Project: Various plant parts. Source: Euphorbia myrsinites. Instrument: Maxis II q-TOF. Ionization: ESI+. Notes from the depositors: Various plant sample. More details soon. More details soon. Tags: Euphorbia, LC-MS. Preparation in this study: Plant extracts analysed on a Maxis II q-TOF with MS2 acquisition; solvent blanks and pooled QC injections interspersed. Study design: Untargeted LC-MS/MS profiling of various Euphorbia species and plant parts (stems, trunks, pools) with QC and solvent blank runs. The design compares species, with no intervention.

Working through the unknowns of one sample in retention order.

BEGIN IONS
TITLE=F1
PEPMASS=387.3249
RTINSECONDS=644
95.084 11
107.085 9 C8H11+
109.099 24
121.102 11
123.113 10
135.114 14
149.131 18
161.131 16
163.150 12
165.128 11
175.147 25 C13H19+
179.142 85 C12H19O+
189.161 22
191.177 100
193.157 9 C13H21O+
203.177 10 C15H23+
215.177 10 C16H23+
233.190 15
351.302 43 C26H39+ loss of 2 H2O
369.313 75 C26H41O+ loss of H2O
370.321 10
387.323 83 C26H43O2+ (precursor)
END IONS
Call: Likely formula C26H42O2 ([M+H]+, ion C26H43O2+).

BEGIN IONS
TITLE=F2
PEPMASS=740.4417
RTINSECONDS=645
232.074 8 C16H10NO+
250.086 100 C16H12NO2+
251.089 10
362.210 20 C24H28NO2+
363.213 3
379.236 17 C24H31N2O2+
380.238 3
END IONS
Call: [2M+NH4]+ of C24H27NO2, probably Octocrylene, CCCCC(CC)COC(=O)C(C#N)=C(c1ccccc1)c1ccccc1. Class: Benzene and substituted derivatives. This ion alone may not settle the call.

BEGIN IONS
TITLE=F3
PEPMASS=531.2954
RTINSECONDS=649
133.100 25
177.123 8
195.116 9 C15H15+
209.130 8
225.124 12
225.161 8
235.149 7
237.162 27 C18H21+
251.138 8
253.156 26 C18H21O+
265.158 22 C19H21O+
267.173 60 C19H23O+
277.158 18 C20H21O+
285.179 9
295.168 100 C20H23O2+
296.172 13
313.176 24
355.188 23 C22H27O4+
373.199 10 C22H29O5+
411.248 11
471.274 9 C28H39O6+ loss of C2H4O2
531.292 28 C30H43O8+ (precursor)
END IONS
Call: Ion formula probably C30H43O8+.

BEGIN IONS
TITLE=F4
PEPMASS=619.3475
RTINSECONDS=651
133.065 7
133.100 25
175.109 8
195.116 21 C15H15+
209.132 10 C16H17+
211.112 9 C15H15O+
223.146 10 C17H19+
225.125 10 C16H17O+
225.162 10 C17H21+
237.162 27 C18H21+
249.164 10
253.118 7
253.157 38 C18H21O+
265.156 18 C19H21O+
267.173 47 C19H23O+
277.157 16 C20H21O+
285.182 10
295.168 100 C20H23O2+
296.170 13
313.180 23 C20H25O3+
327.196 7 C21H27O3+
355.188 18 C22H27O4+
END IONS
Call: Ion formula probably C34H51O10+.

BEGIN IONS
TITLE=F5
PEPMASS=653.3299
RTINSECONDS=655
105.032 19 C7H5O+
133.101 25
181.099 8 C14H13+
195.116 19 C15H15+
209.133 9 C16H17+
225.128 8
225.162 9 C17H21+
237.163 24 C18H21+
249.162 9 C19H21+
253.121 8 C17H17O2+
253.158 39 C18H21O+
265.157 13 C19H21O+
267.173 50 C19H23O+
277.157 15 C20H21O+
285.182 13
295.168 100 C20H23O2+
296.172 12
313.178 24 C20H25O3+
383.219 12 C24H31O4+
417.203 16 C27H29O4+
505.257 14 C31H37O6+
565.277 9 C33H41O8+ loss of C4H8O2
END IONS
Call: Likely formula C37H48O10 ([M+H]+, ion C37H49O10+).

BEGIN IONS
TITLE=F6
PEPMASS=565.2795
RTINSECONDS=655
105.033 19 C7H5O+
133.100 30
177.126 21 C12H17O+
181.100 8 C14H13+
195.116 16 C15H15+
209.130 7
211.112 11 C15H15O+
225.125 15 C16H17O+
225.162 15 C17H21+
237.162 35 C18H21+
253.121 11 C17H17O2+
253.156 34 C18H21O+
265.157 22 C19H21O+
267.172 60 C19H23O+
277.158 17 C20H21O+
285.182 9
295.167 100 C20H23O2+
296.171 10
313.179 25 C20H25O3+
383.218 12 C24H31O4+
529.384 7
565.274 20 C33H41O8+ (precursor)
END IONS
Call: Ion formula probably C33H41O8+.

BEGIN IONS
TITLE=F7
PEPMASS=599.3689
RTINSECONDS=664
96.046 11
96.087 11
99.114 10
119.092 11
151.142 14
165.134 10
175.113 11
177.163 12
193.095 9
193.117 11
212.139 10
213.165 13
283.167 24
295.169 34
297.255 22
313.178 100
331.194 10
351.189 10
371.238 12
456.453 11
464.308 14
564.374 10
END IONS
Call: No formula scored well. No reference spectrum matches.

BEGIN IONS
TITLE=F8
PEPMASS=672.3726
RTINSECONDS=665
123.080 10 C8H11O+
173.092 8
221.131 9 C17H17+
223.148 11 C17H19+
235.146 12 C18H19+
247.146 7 C19H19+
251.143 15 C18H19O+
263.141 27 C19H19O+
265.158 43 C19H21O+
275.138 7
281.153 8 C19H21O2+
283.168 12 C19H23O2+
293.152 100 C20H21O2+
294.157 16
311.163 20 C20H23O3+
367.188 23 C23H27O4+
381.203 19 C24H29O4+
433.239 6 C21H37O9+
441.226 8 C26H33O6+
455.240 10 C27H35O6+
507.281 8
515.262 18 C29H39O8+
END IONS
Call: Ion formula probably C37H54NO10+.

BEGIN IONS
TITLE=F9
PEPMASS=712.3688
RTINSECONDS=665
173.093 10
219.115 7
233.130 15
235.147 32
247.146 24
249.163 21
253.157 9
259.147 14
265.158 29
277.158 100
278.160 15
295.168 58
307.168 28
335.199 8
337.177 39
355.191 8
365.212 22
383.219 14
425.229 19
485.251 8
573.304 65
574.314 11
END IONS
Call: Formula candidates: C39H54NO11+ (score 0.21, explains 97%). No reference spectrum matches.

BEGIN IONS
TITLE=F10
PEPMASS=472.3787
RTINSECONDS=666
95.083 8
107.085 6 C8H11+
109.099 13
121.100 7
147.115 7 C11H15+
161.132 8
175.148 7
191.179 18 C14H23+
201.165 10
203.179 9 C15H23+
215.181 9
217.191 9
235.167 9 C15H23O2+
419.340 8
426.373 23 C29H48NO+ loss of CH2O2
427.355 42 C29H47O2+ loss of CH3NO
428.356 7
437.340 37 C30H45O2+ loss of H2O + NH3
454.367 62 C30H48NO2+ loss of H2O
455.352 100 C30H47O3+ loss of NH3
456.352 16
472.377 57 C30H50NO3+ (precursor)
END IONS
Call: Ion formula probably C30H50NO3+. This scan alone may not settle the call.

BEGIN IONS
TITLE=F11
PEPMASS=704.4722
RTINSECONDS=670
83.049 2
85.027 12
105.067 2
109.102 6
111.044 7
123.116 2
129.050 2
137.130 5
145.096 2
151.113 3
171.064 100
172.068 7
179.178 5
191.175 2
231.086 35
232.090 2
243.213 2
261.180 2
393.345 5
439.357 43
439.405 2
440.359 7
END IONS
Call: By mass alone: 111.044 C6H7O2+, 109.102 C8H13+, 85.027 C4H5O2+. No formula scored well. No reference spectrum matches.

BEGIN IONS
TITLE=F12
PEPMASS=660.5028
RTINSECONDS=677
95.085 5 C7H11+
109.100 6 C8H13+
123.079 31 C8H11O+
133.098 7
195.118 6
217.195 9 C16H25+
225.163 5 C17H21+
235.205 28 C16H27O+
237.159 9
253.158 8 C18H21O+
253.215 30 C16H29O2+
267.175 17
295.167 38 C20H23O2+
295.226 100 C18H31O3+
296.227 11
313.180 14
313.236 84 C18H33O4+
314.237 7
435.250 6
523.304 19
583.322 14
625.467 8 C36H65O8+ loss of H2O + NH3
END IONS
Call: Ion formula probably C36H70NO9+.

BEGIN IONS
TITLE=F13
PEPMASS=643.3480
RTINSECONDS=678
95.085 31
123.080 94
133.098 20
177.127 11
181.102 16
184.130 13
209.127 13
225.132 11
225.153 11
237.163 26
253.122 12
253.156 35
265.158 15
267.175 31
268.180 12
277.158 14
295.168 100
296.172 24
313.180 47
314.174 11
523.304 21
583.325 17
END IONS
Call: Precursor loses C2H4O2 to 583.325. By mass alone: 95.085 C7H11+. No formula scored well. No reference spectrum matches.

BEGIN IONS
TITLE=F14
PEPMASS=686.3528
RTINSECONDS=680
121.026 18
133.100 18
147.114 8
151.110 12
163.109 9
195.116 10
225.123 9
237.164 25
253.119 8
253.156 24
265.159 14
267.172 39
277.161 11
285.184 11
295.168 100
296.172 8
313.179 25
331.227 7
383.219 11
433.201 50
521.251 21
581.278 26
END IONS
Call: No formula scored well. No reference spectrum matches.

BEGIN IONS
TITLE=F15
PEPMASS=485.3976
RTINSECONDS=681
109.101 5 C8H13+
133.100 8
161.132 4
163.147 5 C12H19+
175.146 5
189.164 5 C14H21+
191.177 5
193.122 4 C12H17O2+
207.136 12 C13H19O2+
219.210 4 C16H27+
221.154 8 C14H21O2+
245.230 7
273.221 9 C19H29O+
291.231 20 C19H31O2+
301.215 4 C20H29O2+
319.224 47 C20H31O3+
407.364 5 C30H47+ loss of C2H6O3
425.377 14 C30H49O+ loss of C2H4O2
443.384 5 C30H51O2+ loss of C2H2O
467.380 5
469.329 4
485.397 100 C32H53O3+ (precursor)
END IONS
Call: Likely formula C32H52O3 ([M+H]+, ion C32H53O3+).
Chance of each structure for C32H52O3 [M+H]+: CC(=O)OC1C(=O)CC2(C)C(CCC3(C)C2CCC2C4C(C(C)C)CCC4(C)CCC23C)C1(C)C 0.06 | CC(=O)OC1CCC2(C)C(CCC3(C)C2CCC2C4C5OCC4(CCC5(C)C)CCC23C)C1(C)C 0.06 | not listed 0.88

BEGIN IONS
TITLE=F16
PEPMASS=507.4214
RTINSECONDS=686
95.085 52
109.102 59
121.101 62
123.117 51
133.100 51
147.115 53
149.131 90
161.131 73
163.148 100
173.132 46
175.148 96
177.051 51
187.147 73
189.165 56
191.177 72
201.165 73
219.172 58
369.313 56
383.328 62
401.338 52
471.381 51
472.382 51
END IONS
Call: Ion formula probably C31H56NO4+. What was isolated is the M+1 isotope of that ion.

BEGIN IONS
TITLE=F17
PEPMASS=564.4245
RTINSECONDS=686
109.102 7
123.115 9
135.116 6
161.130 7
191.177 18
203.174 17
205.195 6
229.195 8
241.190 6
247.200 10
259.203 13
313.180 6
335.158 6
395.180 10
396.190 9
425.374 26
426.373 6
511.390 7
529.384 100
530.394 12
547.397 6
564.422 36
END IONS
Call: Precursor loses H2O + NH3 to 529.384. By mass alone: 135.116 C10H15+. No formula scored well. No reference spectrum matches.

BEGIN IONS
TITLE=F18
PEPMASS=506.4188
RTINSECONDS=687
95.085 49 C7H11+
109.099 66
121.101 78
135.115 52
147.115 53
149.132 72
159.116 45 C12H15+
161.130 73
163.148 95 C12H19+
175.147 82 C13H19+
177.161 50
187.148 71 C14H19+
189.163 75 C14H21+
191.178 58 C14H23+
201.161 100
203.178 45 C15H23+
219.172 48 C15H23O+
351.303 64
369.310 60
383.327 88
401.339 68 C27H45O2+
471.382 59 C31H51O3+ loss of H2O + NH3
END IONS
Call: Ion formula probably C31H56NO4+.

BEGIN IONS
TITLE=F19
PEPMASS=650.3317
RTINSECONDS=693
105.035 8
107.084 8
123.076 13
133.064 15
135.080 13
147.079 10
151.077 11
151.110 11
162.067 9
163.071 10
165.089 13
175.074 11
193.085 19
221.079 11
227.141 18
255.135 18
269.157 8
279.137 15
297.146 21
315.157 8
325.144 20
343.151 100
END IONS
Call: By mass alone: 107.084 C8H11+. No formula scored well. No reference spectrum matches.

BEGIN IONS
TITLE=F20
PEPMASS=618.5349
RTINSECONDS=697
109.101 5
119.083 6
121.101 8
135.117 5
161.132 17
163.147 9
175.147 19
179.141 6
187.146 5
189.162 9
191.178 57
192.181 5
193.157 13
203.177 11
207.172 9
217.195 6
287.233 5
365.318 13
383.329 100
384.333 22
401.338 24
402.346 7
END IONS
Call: By mass alone: 163.147 C12H19+, 135.117 C10H15+. No formula scored well. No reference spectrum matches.

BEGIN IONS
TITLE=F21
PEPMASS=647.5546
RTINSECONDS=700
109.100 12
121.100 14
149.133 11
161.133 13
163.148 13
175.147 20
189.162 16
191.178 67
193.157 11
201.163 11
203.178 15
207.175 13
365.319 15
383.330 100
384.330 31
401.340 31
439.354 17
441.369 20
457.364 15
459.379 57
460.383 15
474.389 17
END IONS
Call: By mass alone: 163.148 C12H19+, 109.100 C8H13+. No formula scored well. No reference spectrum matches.

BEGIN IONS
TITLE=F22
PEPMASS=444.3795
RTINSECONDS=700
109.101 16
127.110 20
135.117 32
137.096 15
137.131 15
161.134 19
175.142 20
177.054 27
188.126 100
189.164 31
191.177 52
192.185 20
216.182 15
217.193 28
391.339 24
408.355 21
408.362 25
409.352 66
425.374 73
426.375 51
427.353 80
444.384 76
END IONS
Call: Ion formula probably C29H50NO2+. This scan alone may not settle the call.
